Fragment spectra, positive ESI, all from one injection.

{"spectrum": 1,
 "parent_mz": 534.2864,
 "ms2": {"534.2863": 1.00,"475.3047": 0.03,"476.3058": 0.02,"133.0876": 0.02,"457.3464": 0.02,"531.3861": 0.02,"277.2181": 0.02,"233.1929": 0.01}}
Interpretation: Ion formula probably C27H45NNaO6S+. A better scan would help confirm this. RT = 7.4 min.
Fragment ions: 233.1929: C16H25O+; 475.3047: C26H44NaO6+ loss of CHNS; 534.2863: C27H45NNaO6S+ precursor

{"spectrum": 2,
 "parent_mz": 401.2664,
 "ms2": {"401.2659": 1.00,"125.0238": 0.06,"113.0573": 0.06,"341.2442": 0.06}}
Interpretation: Ion formula probably C23H38NaO4+. RT = 7.7 min.
Fragment ions: 113.0573: C4H10NaO2+; 125.0238: C6H5O3+; 401.2659: C23H38NaO4+ precursor

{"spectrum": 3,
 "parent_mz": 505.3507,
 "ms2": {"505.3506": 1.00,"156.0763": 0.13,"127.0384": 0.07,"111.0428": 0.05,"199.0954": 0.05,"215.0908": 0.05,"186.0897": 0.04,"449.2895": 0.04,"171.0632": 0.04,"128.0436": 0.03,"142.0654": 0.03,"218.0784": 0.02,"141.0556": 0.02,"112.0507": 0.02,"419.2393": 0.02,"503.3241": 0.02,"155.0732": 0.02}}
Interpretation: C28H50NaO6+; most likely C28H50O6 as [M+Na]+. No structure assigned. RT = 7.6 min.
Fragment ions: 111.0428: C4H8NaO2+; 127.0384: C4H8NaO3+; 141.0556: C7H9O3+; 171.0632: C6H12NaO4+; 199.0954: C8H16NaO4+; 215.0908: C8H16NaO5+; 449.2895: C24H42NaO6+ loss of C4H8; 505.3506: C28H50NaO6+ precursor

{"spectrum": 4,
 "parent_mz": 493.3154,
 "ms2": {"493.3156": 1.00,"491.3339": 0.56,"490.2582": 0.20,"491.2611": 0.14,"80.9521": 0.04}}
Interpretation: Ion formula probably C26H46NaO7+. This ion alone may not settle the call. RT = 7.5 min

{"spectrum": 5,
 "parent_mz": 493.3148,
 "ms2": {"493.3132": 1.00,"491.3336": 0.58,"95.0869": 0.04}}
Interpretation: Ion formula probably C26H46NaO7+. This ion alone may not settle the call. RT = 7.6 min

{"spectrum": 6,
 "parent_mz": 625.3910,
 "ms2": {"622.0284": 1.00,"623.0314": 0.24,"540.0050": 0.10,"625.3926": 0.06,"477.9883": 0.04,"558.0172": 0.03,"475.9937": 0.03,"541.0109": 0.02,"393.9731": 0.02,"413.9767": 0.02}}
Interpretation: Ion formula probably C32H58NaO10+. This ion alone may not settle the call. Much of the strong signal is not assigned to this ion. RT = 8.7 min

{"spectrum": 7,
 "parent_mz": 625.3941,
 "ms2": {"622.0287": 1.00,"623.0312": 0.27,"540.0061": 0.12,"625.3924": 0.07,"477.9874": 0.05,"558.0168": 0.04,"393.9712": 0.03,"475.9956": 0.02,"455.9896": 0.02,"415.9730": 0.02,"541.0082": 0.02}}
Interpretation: Ion formula C32H58NaO10+; adduct and structure open. This ion alone may not settle the call. Much of the strong signal is not assigned to this ion. RT = 8.8 min

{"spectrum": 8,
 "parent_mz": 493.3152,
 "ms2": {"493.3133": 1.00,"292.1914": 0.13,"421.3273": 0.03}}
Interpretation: Tentatively CC(C)(C)CC(C)(C)c1ccc(OCCOCCOCCOCCOCCOCCO)cc1 (C26H46O7, [M+Na]+). This ion alone may not settle the call. RT = 8.5 min

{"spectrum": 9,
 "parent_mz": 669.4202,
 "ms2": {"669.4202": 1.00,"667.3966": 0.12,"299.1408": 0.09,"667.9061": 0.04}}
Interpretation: Ion formula probably C34H62NaO11+. This ion alone may not settle the call. RT = 8.1 min

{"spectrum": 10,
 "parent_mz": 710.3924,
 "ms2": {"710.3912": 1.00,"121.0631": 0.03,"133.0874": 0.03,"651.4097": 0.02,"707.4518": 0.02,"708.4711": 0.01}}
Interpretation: Ion formula probably C41H52N5O6+. RT = 7.3 min

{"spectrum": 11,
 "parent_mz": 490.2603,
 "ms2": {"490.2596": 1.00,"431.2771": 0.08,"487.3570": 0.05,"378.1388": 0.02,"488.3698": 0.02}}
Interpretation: Ion formula probably C25H41NNaO5S+. This ion alone may not settle the call. RT = 7.4 min.
Fragment ions: 378.1388: C17H25NNaO5S+; 431.2771: C24H40NaO5+ loss of CHNS; 490.2596: C25H41NNaO5S+ precursor

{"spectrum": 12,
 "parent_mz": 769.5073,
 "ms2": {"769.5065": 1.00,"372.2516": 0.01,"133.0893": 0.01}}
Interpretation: C40H74NaO12+; most likely C40H74O12 as [M+Na]+. No structure assigned. Class: Benzene and substituted derivatives. This ion alone may not settle the call. RT = 7.6 min

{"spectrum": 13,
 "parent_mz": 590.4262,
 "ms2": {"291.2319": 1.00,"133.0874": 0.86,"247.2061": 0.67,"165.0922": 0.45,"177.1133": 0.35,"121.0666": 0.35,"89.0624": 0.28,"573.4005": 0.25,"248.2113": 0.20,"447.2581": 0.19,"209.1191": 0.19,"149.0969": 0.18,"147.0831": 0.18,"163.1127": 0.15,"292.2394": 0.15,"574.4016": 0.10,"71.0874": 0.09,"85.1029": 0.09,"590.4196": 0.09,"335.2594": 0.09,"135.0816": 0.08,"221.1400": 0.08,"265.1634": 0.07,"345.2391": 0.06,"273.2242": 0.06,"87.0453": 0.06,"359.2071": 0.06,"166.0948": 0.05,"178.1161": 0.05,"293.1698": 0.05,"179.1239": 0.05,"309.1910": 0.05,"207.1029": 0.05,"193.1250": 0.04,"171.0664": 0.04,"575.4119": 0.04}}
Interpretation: Tentatively CCCCCCCCCc1ccc(OCCOCCOCCOCCOCCOCCOCCOCCO)cc1 or a related isomer (C31H56O9, [M+NH4]+). Class: Benzene and substituted derivatives. RT = 7.0 min.
Fragment ions: 71.0874: C5H11+; 85.1029: C6H13+; 87.0453: C4H7O2+; 121.0666: C8H9O+; 135.0816: C9H11O+; 149.0969: C10H13O+; 163.1127: C11H15O+; 165.0922: C10H13O2+; 171.0664: C8H11O4+; 193.1250: C12H17O2+; 207.1029: C12H15O3+; 209.1191: C12H17O3+; 247.2061: C17H27O+; 273.2242: C19H29O+; 291.2319: C19H31O2+; 309.1910: C14H29O7+; 359.2071: C18H31O7+; 573.4005: C31H57O9+ loss of NH3
Structure candidates for C31H56O9 [M+NH4]+, most likely first: CCCCCCC(C)(C)c1ccc(OCCOCCOCCOCCOCCOCCOCCOCCO)cc1, p=0.19; CCCCCCCCCc1ccc(OCCOCCOCCOCCOCCOCCOCCOCCO)cc1, p=0.19; other, p=0.62

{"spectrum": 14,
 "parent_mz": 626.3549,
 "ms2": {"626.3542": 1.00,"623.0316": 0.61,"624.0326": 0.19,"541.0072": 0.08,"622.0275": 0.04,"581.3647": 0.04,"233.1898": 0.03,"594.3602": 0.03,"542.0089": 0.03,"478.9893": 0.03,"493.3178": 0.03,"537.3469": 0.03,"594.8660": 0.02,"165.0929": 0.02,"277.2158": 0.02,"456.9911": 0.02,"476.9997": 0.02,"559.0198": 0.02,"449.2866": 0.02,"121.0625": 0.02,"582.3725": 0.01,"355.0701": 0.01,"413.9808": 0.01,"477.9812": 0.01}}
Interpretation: Ion formula probably C32H52NO11+. A better scan would help confirm this. RT = 9.0 min

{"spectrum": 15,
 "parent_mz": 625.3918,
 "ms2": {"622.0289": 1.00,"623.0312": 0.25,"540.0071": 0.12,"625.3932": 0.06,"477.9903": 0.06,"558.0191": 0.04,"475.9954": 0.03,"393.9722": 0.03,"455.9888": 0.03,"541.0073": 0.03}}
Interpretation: Ion formula probably C32H58NaO10+. This ion alone may not settle the call. Much of the strong signal is not assigned to this ion. RT = 8.2 min

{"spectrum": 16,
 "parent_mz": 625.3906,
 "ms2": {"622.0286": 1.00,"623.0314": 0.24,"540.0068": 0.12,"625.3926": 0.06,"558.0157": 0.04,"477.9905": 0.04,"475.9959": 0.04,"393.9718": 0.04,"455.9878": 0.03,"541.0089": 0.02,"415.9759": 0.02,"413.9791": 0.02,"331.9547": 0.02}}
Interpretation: Ion formula probably C32H58NaO10+. This ion alone may not settle the call. Much of the strong signal is not assigned to this ion. RT = 8.4 min

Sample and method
Organism or sample type: Homo sapiens
MS platform: maXis
Preparation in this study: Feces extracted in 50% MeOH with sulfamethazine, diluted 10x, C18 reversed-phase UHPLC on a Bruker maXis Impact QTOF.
Treatment: with buffer
Extract: 50% methanol
Method: C18 RP-UHPLC, Bruker maXis Impact
Clinical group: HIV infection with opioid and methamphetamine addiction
Material: feces
Study: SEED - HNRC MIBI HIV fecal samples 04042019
